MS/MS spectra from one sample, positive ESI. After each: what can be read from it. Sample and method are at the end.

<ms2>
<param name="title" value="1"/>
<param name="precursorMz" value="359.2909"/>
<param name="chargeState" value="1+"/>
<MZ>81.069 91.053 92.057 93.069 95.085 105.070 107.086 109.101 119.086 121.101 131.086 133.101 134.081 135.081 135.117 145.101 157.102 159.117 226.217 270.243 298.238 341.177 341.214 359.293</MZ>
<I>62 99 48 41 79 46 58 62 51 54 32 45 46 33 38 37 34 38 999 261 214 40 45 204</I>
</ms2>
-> Fragments: 298.238 C17H32NO3+, 270.243 C16H32NO2+, 226.217 C14H28NO+, 109.101 C8H13+, 107.086 C8H11+, 81.069 C6H9+. Tentative composition C19H39N2O4+. (p = 0.51). Retention time: 9.2 min.
Ranked candidates for C19H38N2O4 [M+H]+: CCCCCCCCCCCC(=O)NCCN(CCO)CCC(=O)O, p=19%; CCCCCCCCCCCC(=O)NCCN(CCO)C(C)C(=O)O, p=6%; none of these, p=75%

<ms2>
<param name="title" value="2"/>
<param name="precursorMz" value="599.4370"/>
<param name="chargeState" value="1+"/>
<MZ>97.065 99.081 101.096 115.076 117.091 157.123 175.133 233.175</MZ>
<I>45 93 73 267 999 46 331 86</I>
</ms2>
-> Fragments: 175.133 C9H19O3+, 117.091 C6H13O2+, 115.076 C6H11O2+. Tentatively PPG (10), CC(O)COC(C)COC(C)COC(C)COC(C)COC(C)COC(C)COC(C)COC(C)COC(C)CO (C30H62O11, [M+H]+). Likely class: Organooxygen compounds. (p = 0.51). Retention time: 9.2 min.
Ranked candidates for C30H62O11 [M+H]+: PPG (10), CC(O)COC(C)COC(C)COC(C)COC(C)COC(C)COC(C)COC(C)COC(C)COC(C)CO, p=51%; CC(O)COC(C)COC(C)COC(C)COC(C)COCC(C)OCC(C)OCC(C)OCC(C)OCC(C)O, p=9%; none of these, p=40%

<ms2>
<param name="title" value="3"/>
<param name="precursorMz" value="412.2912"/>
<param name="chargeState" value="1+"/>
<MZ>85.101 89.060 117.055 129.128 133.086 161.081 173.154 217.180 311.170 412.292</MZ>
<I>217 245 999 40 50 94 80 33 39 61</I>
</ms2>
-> Fragment formulas: 117.055 C5H9O3+, 89.060 C4H9O2+, 85.101 C6H13+. [M+NH4]+ of C19H38O8, probably CCCCCCOCCOCCOCCOCCOCCOCC(=O)OC. (p = 0.74). Retention time: 9.3 min.
Ranked candidates for C19H38O8 [M+NH4]+: CCCCCCOCCOCCOCCOCCOCCOCC(=O)OC, p=74%; none of these, p=26%

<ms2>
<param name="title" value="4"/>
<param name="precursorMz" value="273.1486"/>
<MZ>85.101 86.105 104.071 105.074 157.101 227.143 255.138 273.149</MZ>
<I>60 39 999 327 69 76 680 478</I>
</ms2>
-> Main product ions: 255.138 C17H19O2+, 227.143 C16H19O+. C17H21O3+; most likely C17H20O3 as [M+H]+. No structure assigned. Retention time: 9.4 min.

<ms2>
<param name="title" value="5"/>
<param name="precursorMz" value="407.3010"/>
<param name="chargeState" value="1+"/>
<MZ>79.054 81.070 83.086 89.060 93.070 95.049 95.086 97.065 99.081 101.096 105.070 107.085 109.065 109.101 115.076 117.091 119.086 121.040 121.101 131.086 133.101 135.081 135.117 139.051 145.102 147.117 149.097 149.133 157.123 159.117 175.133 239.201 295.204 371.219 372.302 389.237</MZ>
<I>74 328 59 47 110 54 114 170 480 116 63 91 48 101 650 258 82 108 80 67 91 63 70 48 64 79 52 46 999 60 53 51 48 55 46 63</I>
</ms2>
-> Assigned ions: 157.123 C9H17O2+, 117.091 C6H13O2+, 115.076 C6H11O2+, 99.081 C6H11O+, 97.065 C6H9O+, 81.070 C6H9+. C21H43O7+; most likely C21H42O7 as [M+H]+. No structure assigned. (p = 0.74). Retention time: 9.1 min.
Ranked candidates for C21H42O7 [M+H]+: C=CCOCC(C)OCC(C)OCC(C)OCC(C)OCC(C)OCC(C)O, p=46%; none of these, p=54%

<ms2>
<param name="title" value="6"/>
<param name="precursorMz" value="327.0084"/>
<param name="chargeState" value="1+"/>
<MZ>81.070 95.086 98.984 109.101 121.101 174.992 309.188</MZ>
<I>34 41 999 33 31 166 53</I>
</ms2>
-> Tentative composition C9H19Cl3O4P+. (p = 0.80). Retention time: 9.4 min.
Ranked candidates for C9H18Cl3O4P [M+H]+: Tris(2-chloropropyl) phosphate, CC(Cl)COP(=O)(OCC(C)Cl)OCC(C)Cl, p=36%; Tris(1-chloro-2-propyl)phosphate, CC(CCl)OP(=O)(OC(C)CCl)OC(C)CCl, p=17%; bis(1-chloropropan-2-yl) 2-chloropropyl phosphate, CC(Cl)COP(=O)(OC(C)CCl)OC(C)CCl, p=6%; 1-chloropropan-2-yl bis(2-chloropropyl) phosphate, CC(Cl)COP(=O)(OCC(C)Cl)OC(C)CCl, p=4%; Tris(3-chloropropyl) phosphate, O=P(OCCCCl)(OCCCCl)OCCCCl, p=4%; none of these, p=33%

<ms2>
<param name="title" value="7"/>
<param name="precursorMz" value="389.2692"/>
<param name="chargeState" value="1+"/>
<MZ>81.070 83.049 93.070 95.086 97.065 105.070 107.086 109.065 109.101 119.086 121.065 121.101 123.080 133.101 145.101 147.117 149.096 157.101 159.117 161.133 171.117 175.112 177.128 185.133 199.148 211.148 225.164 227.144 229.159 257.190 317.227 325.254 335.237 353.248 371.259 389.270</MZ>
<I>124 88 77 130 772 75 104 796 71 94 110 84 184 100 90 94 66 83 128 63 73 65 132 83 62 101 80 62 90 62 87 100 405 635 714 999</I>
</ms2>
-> Fragments: 371.259 C24H35O3+, 353.248 C24H33O2+, 109.065 C7H9O+, 97.065 C6H9O+. [M+H]+ of C24H36O4; a weak lead is 12beta-Hydroxy-3-oxochol-4-en-24-oic Acid, CC(CCC(=O)O)C1CCC2C3CCC4=CC(=O)CCC4(C)C3CC(O)C12C or something close to it. (p = 0.51). Retention time: 9.3 min.
Ranked candidates for C24H36O4 [M+H]+: 12beta-Hydroxy-3-oxochol-4-en-24-oic Acid, CC(CCC(=O)O)C1CCC2C3CCC4=CC(=O)CCC4(C)C3CC(O)C12C, p=34%; 7alpha-hydroxy-3-oxochol-4-en-24-oate, CC(CCC(=O)O)C1CCC2C3C(O)CC4=CC(=O)CCC4(C)C3CCC12C, p=9%; CC(CCC(=O)O)C1CCC2C3CCC4=CC(=O)CCC4(C)C3(O)CCC12C, p=6%; 6beta-Hydroxy-3-oxochol-4-en-24-oic Acid, CC(CCC(=O)O)C1CCC2C3CC(O)C4=CC(=O)CCC4(C)C3CCC12C, p=6%; none of these, p=45%

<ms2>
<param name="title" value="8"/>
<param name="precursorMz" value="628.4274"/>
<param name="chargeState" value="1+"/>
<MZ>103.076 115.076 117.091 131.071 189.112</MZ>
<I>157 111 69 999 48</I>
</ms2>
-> Peaks explained: 189.112 C9H17O4+, 131.071 C6H11O3+, 117.091 C6H13O2+, 115.076 C6H11O2+, 103.076 C5H11O2+. C30H62NO12+; most likely C30H58O12 as [M+NH4]+. No structure assigned. (p = 0.78). Retention time: 9.4 min.

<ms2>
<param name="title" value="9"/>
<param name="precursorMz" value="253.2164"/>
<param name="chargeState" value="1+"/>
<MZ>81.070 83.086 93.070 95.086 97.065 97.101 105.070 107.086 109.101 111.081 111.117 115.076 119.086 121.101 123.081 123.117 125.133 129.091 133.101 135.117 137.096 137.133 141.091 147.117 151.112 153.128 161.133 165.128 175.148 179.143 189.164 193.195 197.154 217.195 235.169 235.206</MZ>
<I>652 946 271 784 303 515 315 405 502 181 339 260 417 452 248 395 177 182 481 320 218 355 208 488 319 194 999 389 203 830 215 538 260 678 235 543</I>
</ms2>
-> Assigned ions: 235.206 C16H27O+, 217.195 C16H25+, 179.143 C12H19O+, 95.086 C7H11+, 83.086 C6H11+, 81.070 C6H9+. The ion is C16H29O2+. (p = 1.00). Retention time: 9.4 min.

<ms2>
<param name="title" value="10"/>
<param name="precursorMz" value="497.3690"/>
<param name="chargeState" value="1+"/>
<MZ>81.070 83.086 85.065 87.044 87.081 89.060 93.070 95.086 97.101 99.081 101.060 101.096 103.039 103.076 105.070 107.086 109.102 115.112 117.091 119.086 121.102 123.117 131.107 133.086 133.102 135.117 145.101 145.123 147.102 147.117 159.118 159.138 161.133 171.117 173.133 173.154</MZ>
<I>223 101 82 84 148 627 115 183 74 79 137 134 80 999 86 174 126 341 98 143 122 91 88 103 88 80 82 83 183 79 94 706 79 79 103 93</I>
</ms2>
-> Fragments: 159.138 C9H19O2+, 115.112 C7H15O+, 103.076 C5H11O2+, 95.086 C7H11+, 89.060 C4H9O2+, 81.070 C6H9+. Tentative composition C25H53O9+. (p = 0.75). Retention time: 9.4 min.

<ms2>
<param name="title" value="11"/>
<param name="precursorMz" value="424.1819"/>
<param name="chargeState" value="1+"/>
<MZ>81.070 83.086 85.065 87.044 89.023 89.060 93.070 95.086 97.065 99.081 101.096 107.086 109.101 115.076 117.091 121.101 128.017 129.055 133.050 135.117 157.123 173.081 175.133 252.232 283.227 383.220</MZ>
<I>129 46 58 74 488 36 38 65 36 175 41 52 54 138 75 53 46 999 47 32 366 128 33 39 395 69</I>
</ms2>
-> Peaks explained: 157.123 C9H17O2+, 129.055 C6H9O3+, 89.023 C3H5O3+. C17H30NO11+; most likely C17H26O11 as [M+NH4]+. No structure assigned. Likely class: Carboxylic acids and derivatives. (p = 0.78). Retention time: 9.2 min.
Ranked candidates for C17H26O11 [M+NH4]+: C=CCOC(=O)OCCOCCOC(=O)OCCOCCOC(=O)OCC=C (in silico), p=14%; none of these, p=86%

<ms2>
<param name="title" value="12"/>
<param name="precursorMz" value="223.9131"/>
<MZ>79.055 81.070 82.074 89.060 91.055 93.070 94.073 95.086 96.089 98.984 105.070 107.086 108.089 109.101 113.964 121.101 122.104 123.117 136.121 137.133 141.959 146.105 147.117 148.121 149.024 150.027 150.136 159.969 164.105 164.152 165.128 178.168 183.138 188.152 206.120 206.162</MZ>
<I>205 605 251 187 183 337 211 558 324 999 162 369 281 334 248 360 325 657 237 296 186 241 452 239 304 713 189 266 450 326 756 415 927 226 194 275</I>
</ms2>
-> No annotation. Retention time: 9.4 min.

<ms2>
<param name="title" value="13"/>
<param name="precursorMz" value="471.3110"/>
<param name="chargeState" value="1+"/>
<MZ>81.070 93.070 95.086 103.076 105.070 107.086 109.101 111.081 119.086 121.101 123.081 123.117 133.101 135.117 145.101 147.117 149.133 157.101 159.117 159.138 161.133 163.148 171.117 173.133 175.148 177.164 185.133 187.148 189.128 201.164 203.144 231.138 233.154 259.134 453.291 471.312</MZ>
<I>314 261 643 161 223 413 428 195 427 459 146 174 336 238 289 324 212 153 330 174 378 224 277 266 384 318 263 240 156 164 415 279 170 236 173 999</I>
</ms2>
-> Tentative composition C29H43O5+. The call may need more than this one scan. (p = 0.66). Retention time: 9.4 min.

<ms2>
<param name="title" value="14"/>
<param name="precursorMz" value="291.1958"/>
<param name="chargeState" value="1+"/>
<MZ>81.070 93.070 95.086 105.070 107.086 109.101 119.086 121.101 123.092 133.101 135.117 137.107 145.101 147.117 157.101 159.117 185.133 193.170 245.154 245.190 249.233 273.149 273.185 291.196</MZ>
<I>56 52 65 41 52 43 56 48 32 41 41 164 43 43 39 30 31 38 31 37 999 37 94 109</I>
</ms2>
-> Main product ions: 273.185 C18H25O2+, 95.086 C7H11+. The ion is C18H27O3+. Some main peaks are unassigned, so the spectrum may be mixed. Retention time: 9.4 min.

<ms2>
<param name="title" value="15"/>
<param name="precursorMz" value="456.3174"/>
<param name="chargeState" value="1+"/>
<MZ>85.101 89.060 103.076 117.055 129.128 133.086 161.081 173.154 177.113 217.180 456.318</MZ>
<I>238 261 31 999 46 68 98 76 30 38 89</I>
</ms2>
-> Main product ions: 117.055 C5H9O3+, 89.060 C4H9O2+. [M+NH4]+ of C21H42O9, probably CCCCCCOCCOCCOCCOCCOCCOCCOCC(=O)OC. (p = 0.74). Retention time: 9.3 min.
Ranked candidates for C21H42O9 [M+NH4]+: CCCCCCOCCOCCOCCOCCOCCOCCOCC(=O)OC, p=74%; none of these, p=26%

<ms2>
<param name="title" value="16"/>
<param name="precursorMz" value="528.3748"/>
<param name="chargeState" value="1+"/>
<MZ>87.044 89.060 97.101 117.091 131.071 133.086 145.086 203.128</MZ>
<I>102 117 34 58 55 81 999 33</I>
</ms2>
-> C25H54NO10+; most likely C25H50O10 as [M+NH4]+. No structure assigned. (p = 0.82). Retention time: 9.2 min.

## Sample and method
Source given for the study: environmental samples
Acquired on: Q Exactive
Sample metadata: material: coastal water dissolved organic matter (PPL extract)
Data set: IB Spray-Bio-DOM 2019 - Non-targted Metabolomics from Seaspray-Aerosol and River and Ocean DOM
